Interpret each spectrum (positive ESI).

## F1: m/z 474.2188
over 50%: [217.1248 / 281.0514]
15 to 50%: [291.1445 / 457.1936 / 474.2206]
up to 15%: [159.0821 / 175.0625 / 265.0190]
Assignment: Reads as siloxane background ion. Estimated probability 0.95. Retention time: 163 s.

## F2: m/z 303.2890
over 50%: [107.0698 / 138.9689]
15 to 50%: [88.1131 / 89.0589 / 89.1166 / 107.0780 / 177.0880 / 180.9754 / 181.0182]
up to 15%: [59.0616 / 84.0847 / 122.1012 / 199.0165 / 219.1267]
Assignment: Best ion formula, uncertain: C18H39O3+. This ion alone may not settle the call. Retention time: 164 s.

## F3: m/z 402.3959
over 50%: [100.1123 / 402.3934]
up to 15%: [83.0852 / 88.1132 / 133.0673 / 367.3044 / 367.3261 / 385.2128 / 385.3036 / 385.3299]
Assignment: Best ion formula, uncertain: C24H52NO3+. A better scan would help confirm this. Estimated probability 0.72. Retention time: 165 s.

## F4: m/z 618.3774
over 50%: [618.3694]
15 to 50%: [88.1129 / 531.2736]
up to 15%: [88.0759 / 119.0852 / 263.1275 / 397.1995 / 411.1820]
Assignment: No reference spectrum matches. Ranked ion formulas (unconfirmed): C38H52NO6+ 0.29. Fragments with one fitting formula: 119.0852 C9H11+, 88.1129 C5H14N+, 88.0759 C4H10NO+. Retention time: 166 s.

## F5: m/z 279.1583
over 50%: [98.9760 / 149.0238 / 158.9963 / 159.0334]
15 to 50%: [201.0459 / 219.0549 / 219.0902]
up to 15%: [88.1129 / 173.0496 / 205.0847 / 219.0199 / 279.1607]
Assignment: Reads as calcium adduct ion (CaC10H27N2O4+). Estimated probability 0.73. Retention time: 167 s.

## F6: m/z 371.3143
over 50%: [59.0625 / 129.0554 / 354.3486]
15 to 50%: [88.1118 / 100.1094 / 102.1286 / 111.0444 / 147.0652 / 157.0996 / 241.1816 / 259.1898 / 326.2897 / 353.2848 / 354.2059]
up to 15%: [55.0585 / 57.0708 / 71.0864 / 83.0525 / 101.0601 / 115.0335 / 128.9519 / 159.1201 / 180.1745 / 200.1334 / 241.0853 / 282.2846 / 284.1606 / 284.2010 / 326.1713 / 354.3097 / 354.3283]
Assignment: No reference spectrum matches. No confident formula. Fragments with one fitting formula: 129.0554 C6H9O3+, 111.0444 C6H7O2+, 102.1286 C6H16N+, 101.0601 C5H9O2+, 88.1118 C5H14N+. Retention time: 167 s.

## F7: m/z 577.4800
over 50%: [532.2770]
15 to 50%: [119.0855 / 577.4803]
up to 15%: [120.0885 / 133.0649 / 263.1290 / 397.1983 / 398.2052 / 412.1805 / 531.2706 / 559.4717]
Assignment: Best ion formula, uncertain: C36H65O5+. A better scan would help confirm this. Some main peaks are unassigned, so the spectrum may be mixed. Retention time: 169 s.

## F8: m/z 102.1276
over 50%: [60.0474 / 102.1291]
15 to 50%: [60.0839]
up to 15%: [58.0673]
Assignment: Best ion formula, uncertain: C6H16N+. Retention time: 170 s.

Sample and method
Organism: Homo sapiens
Treatment: peak exercise
Clinical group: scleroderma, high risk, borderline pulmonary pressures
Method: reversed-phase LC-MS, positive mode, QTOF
Material: plasma
Project: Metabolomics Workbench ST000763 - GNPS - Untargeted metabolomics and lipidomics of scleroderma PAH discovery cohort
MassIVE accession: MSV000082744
